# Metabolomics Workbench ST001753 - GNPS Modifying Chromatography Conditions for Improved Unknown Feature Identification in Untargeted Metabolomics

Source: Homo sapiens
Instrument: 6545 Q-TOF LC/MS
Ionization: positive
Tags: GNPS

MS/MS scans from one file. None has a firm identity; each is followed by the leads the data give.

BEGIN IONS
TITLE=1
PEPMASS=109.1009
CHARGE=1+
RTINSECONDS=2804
41.0393 100 C3H5+ loss of C5H8
41.0655 2
43.0547 22 C3H7+ loss of C5H6
44.9927 17
46.9874 4
53.0380 2
55.0545 34 C4H7+ loss of C4H6
65.0368 29
66.0473 10
66.9844 18
67.0000 4
67.0546 98 C5H7+ loss of C3H6
77.0379 18
79.0528 20
81.0691 23 C6H9+ loss of C2H4
82.0635 7
82.9808 12
91.0526 11
91.0714 3
92.0491 7
93.0555 20
94.0418 22
94.0626 14
END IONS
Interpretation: Tentative composition C8H13+. This spectrum alone may not be enough to confirm it.

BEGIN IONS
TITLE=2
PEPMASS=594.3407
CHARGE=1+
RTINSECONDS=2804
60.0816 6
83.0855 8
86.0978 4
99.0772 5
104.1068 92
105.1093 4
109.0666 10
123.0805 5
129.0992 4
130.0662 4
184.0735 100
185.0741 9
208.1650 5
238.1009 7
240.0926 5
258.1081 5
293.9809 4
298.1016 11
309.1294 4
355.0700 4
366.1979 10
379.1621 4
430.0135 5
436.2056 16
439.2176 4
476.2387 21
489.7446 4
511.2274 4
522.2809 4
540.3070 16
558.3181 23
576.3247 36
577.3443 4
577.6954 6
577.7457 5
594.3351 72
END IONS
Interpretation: Mass differences fit 2 H2O to 558.3181. Low-mass fragments fit 123.0805 C8H11O+, 104.1068 C5H14NO+, 83.0855 C6H11+. Often a marker: 104.1068 (choline); isomers are possible. Formula: undetermined. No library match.

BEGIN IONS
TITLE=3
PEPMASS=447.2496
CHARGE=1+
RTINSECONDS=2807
53.0395 4
84.0809 89 C5H10N+
85.0845 2
95.0591 4
121.0637 4
137.0414 3
151.0747 3
165.0920 5
168.1376 100 C10H18NO+ (piece *C1(NC(=O)CCCC)CCCC1)
169.1390 4
180.0809 3
187.0630 2
190.0659 6
196.1318 34 C9H16N4O+•
207.0891 13
208.0878 2
208.9882 5
218.0896 3
235.0958 84
236.0990 9
239.0861 4
245.1483 5
247.0932 9 C10H11N6O2+
272.0034 3
279.0740 2
291.1466 12 C17H17N5+•
294.8000 2
313.1006 2
318.2296 3
327.1813 3
354.8159 3
363.1926 4
365.8101 3
372.1901 4
415.2329 3
419.2451 2
END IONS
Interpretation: Likely CCCCC(=O)NC1(C(=O)NCc2ccc(-c3ccccc3-c3nn[nH]n3)cc2)CCCC1 (C25H30N6O2, [M+H]+).
Candidates for C25H30N6O2 [M+H]+, with the chance of each: CCCCC(=O)NC1(C(=O)NCc2ccc(-c3ccccc3-c3nn[nH]n3)cc2)CCCC1, p=0.74; none of these, p=0.26

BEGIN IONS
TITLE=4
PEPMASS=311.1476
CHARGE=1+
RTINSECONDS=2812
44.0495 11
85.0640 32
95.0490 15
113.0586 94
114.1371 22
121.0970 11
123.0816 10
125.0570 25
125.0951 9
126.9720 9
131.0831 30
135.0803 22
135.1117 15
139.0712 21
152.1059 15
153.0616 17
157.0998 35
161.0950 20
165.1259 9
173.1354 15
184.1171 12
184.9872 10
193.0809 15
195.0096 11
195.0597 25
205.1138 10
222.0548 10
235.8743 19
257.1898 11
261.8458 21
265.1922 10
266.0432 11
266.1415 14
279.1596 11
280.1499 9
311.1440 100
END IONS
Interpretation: Low-mass fragments fit 135.0803 C9H11O+, 121.0970 C4H13N2O2+, 95.0490 C6H7O+, 44.0495 C2H6N+. Formula: undetermined. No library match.

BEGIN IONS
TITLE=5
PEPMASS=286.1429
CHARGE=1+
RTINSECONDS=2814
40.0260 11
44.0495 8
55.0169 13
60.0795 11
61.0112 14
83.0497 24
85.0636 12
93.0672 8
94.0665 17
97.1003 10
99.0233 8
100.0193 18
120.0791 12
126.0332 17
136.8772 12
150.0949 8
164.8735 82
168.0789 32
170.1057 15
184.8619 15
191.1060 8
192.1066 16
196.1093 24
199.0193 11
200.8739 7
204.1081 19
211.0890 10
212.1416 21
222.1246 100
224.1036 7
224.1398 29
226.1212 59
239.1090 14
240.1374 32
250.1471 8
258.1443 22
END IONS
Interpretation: C17H20NO3+; most likely C17H19NO3 as [M+H]+. No structure assigned.

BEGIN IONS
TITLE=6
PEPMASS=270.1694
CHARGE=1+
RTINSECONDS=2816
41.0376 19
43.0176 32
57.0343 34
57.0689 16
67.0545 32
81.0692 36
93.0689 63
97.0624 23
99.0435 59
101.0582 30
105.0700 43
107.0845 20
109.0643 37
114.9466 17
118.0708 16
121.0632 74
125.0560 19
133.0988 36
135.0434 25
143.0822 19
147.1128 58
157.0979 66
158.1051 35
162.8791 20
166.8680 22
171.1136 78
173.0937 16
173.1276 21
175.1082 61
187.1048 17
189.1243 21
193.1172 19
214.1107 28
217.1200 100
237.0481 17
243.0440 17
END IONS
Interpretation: Tentative composition C14H24NO4+. Much of the strong signal is not assigned to this ion.

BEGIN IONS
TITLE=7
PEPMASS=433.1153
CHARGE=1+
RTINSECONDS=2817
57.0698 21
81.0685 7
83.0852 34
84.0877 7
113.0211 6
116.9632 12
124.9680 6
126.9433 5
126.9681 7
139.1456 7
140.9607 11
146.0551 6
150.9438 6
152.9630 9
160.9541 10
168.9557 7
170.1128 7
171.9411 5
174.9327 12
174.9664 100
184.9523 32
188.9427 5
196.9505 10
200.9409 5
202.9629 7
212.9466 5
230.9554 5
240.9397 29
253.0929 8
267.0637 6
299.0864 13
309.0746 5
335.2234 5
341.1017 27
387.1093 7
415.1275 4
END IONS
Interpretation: Low-mass fragments fit 83.0852 C6H11+, 57.0698 C4H9+. Formula: undetermined. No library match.

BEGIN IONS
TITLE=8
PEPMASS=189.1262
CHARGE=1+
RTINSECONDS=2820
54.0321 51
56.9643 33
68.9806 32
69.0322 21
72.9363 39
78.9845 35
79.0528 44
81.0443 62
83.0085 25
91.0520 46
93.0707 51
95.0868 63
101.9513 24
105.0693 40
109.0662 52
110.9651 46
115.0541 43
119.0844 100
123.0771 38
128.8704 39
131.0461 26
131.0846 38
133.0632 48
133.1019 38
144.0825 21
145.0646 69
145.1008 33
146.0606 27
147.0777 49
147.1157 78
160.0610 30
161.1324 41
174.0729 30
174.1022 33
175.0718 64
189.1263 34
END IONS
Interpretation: Mass differences fit CO to 161.1324, C2H2O to 147.1157, C4H8 to 133.0632. Low-mass fragments fit 174.1022 C10H12N3+, 161.1324 C12H17+, 145.1008 C11H13+, 131.0846 C10H11+, 115.0541 C9H7+, 105.0693 C8H9+. Formula: undetermined. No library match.

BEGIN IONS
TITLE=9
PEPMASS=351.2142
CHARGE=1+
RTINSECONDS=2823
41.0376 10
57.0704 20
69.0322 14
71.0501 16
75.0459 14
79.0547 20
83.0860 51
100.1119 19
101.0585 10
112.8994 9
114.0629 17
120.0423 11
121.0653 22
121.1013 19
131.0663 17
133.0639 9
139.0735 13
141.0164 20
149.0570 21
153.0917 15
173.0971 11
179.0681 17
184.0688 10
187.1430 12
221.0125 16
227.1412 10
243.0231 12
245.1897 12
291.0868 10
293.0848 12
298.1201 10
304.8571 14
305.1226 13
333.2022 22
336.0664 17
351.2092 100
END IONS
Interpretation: Low-mass fragments fit 121.1013 C9H13+, 100.1119 C6H14N+, 83.0860 C6H11+, 57.0704 C4H9+. Formula: undetermined. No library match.

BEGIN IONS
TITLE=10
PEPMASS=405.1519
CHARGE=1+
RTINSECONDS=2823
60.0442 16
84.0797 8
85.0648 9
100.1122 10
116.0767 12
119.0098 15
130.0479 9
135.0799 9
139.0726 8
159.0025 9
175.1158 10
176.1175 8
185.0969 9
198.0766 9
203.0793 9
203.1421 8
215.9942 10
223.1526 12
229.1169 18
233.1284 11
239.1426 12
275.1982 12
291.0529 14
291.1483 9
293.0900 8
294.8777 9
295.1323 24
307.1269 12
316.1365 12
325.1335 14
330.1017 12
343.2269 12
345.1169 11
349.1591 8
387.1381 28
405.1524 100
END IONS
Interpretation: Low-mass fragments fit 135.0799 C9H11O+, 100.1122 C6H14N+, 85.0648 C5H9O+, 60.0442 C2H6NO+. Formula: undetermined. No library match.

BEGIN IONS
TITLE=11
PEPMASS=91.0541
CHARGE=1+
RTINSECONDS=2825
41.0390 22 C3H5+ loss of C4H2
45.9811 4
46.0364 4
51.0218 3
62.9616 10
62.9836 38
65.0388 100 C5H5+ loss of C2H2
72.9369 14
89.0283 13
91.0539 50 precursor
END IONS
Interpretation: Tentative composition C7H7+. This spectrum alone may not be enough to confirm it.

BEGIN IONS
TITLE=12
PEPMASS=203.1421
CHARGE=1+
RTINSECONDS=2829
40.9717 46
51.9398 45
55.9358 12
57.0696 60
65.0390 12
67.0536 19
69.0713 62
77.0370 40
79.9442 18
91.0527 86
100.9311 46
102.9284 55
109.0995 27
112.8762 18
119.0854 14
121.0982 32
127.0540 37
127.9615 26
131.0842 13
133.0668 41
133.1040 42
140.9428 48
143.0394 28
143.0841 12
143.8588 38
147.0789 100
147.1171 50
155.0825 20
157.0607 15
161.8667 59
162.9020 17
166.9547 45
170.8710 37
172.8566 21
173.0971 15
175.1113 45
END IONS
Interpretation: Mass differences fit C2H4 to 175.1113, C4H8 to 147.0789. Low-mass fragments fit 147.1171 C11H15+, 119.0854 C9H11+, 67.0536 C5H7+, 65.0390 C5H5+, 57.0696 C4H9+. Formula: undetermined. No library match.

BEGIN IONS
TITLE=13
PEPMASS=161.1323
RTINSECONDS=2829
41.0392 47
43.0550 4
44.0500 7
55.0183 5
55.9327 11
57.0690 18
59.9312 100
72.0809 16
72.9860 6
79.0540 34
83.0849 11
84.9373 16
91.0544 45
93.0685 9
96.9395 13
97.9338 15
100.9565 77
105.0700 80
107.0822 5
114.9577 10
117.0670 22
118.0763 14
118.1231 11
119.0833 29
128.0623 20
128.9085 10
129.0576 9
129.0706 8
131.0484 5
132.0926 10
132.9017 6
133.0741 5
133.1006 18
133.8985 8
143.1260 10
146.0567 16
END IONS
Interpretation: Tentative composition C12H17+. Much of the strong signal is not assigned to this ion.

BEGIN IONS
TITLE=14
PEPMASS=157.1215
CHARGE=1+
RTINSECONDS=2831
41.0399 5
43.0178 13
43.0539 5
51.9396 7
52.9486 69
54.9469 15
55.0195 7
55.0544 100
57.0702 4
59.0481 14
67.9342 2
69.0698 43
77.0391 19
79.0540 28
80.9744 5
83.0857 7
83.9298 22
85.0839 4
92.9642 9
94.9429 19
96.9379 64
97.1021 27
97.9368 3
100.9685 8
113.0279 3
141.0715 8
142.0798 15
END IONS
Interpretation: Low-mass fragments fit 83.0857 C6H11+, 69.0698 C5H9+, 55.0544 C4H7+, 43.0539 C3H7+, 43.0178 C2H3O+. Formula: undetermined. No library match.

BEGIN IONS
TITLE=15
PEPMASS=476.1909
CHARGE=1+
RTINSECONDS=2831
43.0165 4
59.0506 6
86.0961 8 C5H12N+
95.0495 9 C6H7O+
100.1100 4
101.0238 6 C4H5O3+
112.0754 73 C6H10NO+
115.9619 6
133.0976 9
137.0231 3
144.1052 3
164.0818 6
164.1073 18 C10H14NO+
168.1353 4
173.0563 5
174.1066 5
187.0738 6
215.0703 28 C13H11O3+
217.0475 10
251.1491 5 C11H23O6+
257.1510 8
300.1580 100 C18H22NO3+
301.1680 3
335.1844 9 C19H27O5+
340.0989 5
347.1236 4
352.9373 3
355.1300 5
367.8044 3
380.1508 4
400.1702 3
403.1079 6
414.0389 5
430.2921 4
432.1736 5
458.1020 6
END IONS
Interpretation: Tentative composition C24H30NO9+.

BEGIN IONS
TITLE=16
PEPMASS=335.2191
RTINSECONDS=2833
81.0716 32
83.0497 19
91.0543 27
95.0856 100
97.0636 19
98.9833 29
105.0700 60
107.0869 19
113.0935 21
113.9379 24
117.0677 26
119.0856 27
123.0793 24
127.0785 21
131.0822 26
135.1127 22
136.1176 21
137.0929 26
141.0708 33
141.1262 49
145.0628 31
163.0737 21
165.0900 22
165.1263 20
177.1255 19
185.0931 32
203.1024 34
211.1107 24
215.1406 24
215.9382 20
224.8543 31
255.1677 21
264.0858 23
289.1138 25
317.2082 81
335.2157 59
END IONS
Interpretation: Mass differences fit H2O to 317.2082. Low-mass fragments fit 135.1127 C5H15N2O2+, 119.0856 C9H11+, 105.0700 C8H9+, 95.0856 C7H11+, 91.0543 C7H7+. Often a marker: 91.0543 (benzyl or tropylium); isomers are possible. Ranked ion formulas (unconfirmed): C18H32NaO4+, score 0.09. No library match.
